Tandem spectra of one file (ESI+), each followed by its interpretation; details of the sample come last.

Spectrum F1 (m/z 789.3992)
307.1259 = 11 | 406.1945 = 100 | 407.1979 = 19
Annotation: Best ion formula, uncertain: C36H58N6NaO12+. It comes off at 393 s.

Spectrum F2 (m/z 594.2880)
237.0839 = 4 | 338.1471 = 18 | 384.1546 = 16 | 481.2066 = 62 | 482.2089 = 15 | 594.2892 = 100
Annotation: Best ion formula, uncertain: C29H41N5NaO7+. It comes off at 399 s.

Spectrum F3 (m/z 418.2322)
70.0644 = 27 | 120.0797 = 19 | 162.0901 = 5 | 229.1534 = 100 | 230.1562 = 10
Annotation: Fragments with one fitting formula: 120.0797 C8H10N+, 70.0644 C4H8N+. Commonly read as 120.0797 (phenylalanine immonium), 70.0644 (proline immonium), though other structures fit. No confident formula. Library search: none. It comes off at 404 s.

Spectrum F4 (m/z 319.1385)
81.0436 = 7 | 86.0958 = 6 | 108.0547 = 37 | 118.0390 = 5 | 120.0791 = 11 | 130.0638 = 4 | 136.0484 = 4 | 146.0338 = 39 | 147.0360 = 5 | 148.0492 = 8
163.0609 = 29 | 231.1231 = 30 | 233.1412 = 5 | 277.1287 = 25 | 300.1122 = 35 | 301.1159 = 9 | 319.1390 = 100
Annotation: Ion C15H19N4O4+, likely [M+H]+ of C15H18N4O4; structure open. A better scan would help confirm this. It comes off at 411 s.
Assigned peaks: 81.0436 C4H5N2+; 86.0958 C5H12N+; 108.0547 C5H6N3+; 118.0390 C6H4N3+; 120.0791 C8H10N+; 130.0638 C9H8N+; 146.0338 C7H4N3O+; 148.0492 C7H6N3O+; 163.0609 C7H7N4O+; 231.1231 C12H15N4O+ (loss of C3H4O3); 233.1412 C14H19NO2+•; 277.1287 C13H17N4O3+ (loss of C2H2O); 319.1390 C15H19N4O4+ (precursor)

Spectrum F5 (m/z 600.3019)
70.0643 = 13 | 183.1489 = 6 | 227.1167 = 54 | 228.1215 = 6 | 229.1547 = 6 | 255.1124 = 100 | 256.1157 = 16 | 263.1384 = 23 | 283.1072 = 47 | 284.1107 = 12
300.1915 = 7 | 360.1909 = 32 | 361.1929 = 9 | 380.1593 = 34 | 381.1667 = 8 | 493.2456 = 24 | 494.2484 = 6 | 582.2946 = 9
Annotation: Fragments with one fitting formula: 70.0643 C4H8N+. Candidate ion formulas, none certain: C35H42N3O6+ 0.14. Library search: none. It comes off at 415 s.

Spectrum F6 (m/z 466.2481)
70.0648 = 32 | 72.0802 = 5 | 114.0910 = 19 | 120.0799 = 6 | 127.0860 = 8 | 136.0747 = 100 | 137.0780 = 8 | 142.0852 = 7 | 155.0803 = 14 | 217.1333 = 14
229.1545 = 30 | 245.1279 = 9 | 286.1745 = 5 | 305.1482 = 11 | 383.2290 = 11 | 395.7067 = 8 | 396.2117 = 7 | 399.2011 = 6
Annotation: Fragments with one fitting formula: 120.0799 C8H10N+, 72.0802 C4H10N+, 70.0648 C4H8N+. Commonly read as 70.0648 (proline immonium), though other structures fit. No confident formula. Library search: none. It comes off at 446 s.

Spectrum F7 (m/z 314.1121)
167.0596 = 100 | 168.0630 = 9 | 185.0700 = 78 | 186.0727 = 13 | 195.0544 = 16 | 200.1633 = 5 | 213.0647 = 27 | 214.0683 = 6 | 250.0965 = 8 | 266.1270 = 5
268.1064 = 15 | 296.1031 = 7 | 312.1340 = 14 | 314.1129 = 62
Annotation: Tentatively CC(O)C(NC(=O)c1cc2c(cn1)[nH]c1ccccc12)C(=O)O (C16H15N3O4, [M+H]+). It comes off at 447 s.
Assigned peaks: 167.0596 C11H7N2+; 185.0700 C11H9N2O+; 195.0544 C12H7N2O+; 213.0647 C12H9N2O2+; 250.0965 C15H12N3O+ (loss of CH2O2 + H2O); 268.1064 C15H14N3O2+ (loss of CH2O2); 296.1031 C16H14N3O3+ (loss of H2O); 314.1129 C16H16N3O4+ (precursor)
Ranked candidates for C16H15N3O4 [M+H]+: CC(O)C(NC(=O)c1cc2c(cn1)[nH]c1ccccc12)C(=O)O (0.61); CC(O)C(NC(=O)c1nccc2c1[nH]c1ccccc12)C(=O)O (in silico) (0.04); something else (0.35)

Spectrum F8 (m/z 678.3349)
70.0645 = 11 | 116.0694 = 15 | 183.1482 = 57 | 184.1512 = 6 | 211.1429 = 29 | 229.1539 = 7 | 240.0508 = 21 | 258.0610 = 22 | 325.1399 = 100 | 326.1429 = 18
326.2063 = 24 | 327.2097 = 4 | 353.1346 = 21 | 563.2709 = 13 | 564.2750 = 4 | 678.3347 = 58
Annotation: Fragments with one fitting formula: 116.0694 C5H10NO2+, 70.0645 C4H8N+. No confident formula. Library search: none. It comes off at 451 s.

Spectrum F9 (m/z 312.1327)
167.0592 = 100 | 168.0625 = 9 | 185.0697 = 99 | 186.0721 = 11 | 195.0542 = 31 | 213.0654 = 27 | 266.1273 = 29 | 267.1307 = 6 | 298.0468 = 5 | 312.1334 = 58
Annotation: Tentatively CC(C)C(NC(=O)c1cc2c(cn1)[nH]c1ccccc12)C(=O)O (C17H17N3O3, [M+H]+). It comes off at 451 s.
Assigned peaks: 167.0592 C11H7N2+; 185.0697 C11H9N2O+; 195.0542 C12H7N2O+; 213.0654 C12H9N2O2+ (loss of C5H9NO); 266.1273 C16H16N3O+ (loss of CH2O2); 312.1334 C17H18N3O3+ (precursor)
Ranked candidates for C17H17N3O3 [M+H]+: CC(C)C(NC(=O)c1cc2c(cn1)[nH]c1ccccc12)C(=O)O (0.57); CC(C)C(NC(=O)c1nccc2c1[nH]c1ccccc12)C(=O)O (in silico) (0.05); something else (0.38)

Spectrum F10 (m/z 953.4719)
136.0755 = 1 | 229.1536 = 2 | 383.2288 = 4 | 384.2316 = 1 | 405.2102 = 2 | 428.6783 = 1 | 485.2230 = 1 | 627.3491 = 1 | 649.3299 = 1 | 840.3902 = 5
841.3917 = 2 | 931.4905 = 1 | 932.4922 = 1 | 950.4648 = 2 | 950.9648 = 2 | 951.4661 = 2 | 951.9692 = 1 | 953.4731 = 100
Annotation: Ion C48H66N8NaO11+, likely [M+Na]+ of C48H66N8O11; structure open. Likely class: Carboxylic acids and derivatives. Another ion of the same compound would help confirm this. It comes off at 452 s.
Assigned peaks: 136.0755 C8H10NO+

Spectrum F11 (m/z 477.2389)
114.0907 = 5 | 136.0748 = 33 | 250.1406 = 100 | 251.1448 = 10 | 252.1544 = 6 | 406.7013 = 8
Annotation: Candidate ion formulas, none certain: C25H37N2O5S+ 0.13. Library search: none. It comes off at 454 s.

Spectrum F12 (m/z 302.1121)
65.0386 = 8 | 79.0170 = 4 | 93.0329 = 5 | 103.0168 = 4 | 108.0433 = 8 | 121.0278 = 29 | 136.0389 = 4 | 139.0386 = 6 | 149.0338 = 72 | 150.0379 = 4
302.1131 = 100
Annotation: Candidate ion formulas, none certain: C15H16N3O4+ 0.81. If right, neutral C15H15N3O4, [M+H]+. If C15H16N3O4+: main product ions: 149.0338 C7H5N2O2+, 139.0386 C7H7O3+, 136.0389 C7H6NO2+, 121.0278 C7H5O2+, 108.0433 C6H6NO+, 93.0329 C6H5O+, 79.0170 C5H3O+, 65.0386 C5H5+. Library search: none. It comes off at 455 s.

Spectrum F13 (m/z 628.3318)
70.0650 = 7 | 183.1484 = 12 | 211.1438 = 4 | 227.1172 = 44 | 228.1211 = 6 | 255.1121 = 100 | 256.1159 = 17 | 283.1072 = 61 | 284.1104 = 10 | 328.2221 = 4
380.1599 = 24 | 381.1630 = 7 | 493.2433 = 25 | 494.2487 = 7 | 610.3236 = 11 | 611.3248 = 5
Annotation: Mass differences fit H2O to 610.3236. Fragments with one fitting formula: 70.0650 C4H8N+. No confident formula. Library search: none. It comes off at 458 s.

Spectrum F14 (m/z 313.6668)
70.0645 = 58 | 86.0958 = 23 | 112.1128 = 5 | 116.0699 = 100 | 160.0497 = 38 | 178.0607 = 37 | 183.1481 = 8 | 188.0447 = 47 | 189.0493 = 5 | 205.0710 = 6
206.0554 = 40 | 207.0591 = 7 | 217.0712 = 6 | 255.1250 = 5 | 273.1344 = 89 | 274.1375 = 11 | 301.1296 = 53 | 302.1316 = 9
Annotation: Fragments with one fitting formula: 86.0958 C5H12N+, 70.0645 C4H8N+. Commonly read as 86.0958 (leucine or isoleucine immonium), 70.0645 (proline immonium), though other structures fit. No confident formula. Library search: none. It comes off at 470 s.

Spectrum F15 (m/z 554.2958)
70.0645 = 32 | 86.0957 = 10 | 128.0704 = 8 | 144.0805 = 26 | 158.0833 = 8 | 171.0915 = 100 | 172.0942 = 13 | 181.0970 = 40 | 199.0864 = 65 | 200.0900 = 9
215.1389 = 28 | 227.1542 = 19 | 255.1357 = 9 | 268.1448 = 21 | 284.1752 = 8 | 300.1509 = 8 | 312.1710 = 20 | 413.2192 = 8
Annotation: Fragments with one fitting formula: 144.0805 C10H10N+, 128.0704 C6H10NO2+, 86.0957 C5H12N+, 70.0645 C4H8N+. Commonly read as 70.0645 (proline immonium), though other structures fit. No confident formula. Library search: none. It comes off at 489 s.

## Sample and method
Organism: Burkholderia
Mass spectrometer: impact
Extract: ethyl acetate
Time: 48 h
Medium: LB
Title: Burkholderia trimethoprim LB
Accession: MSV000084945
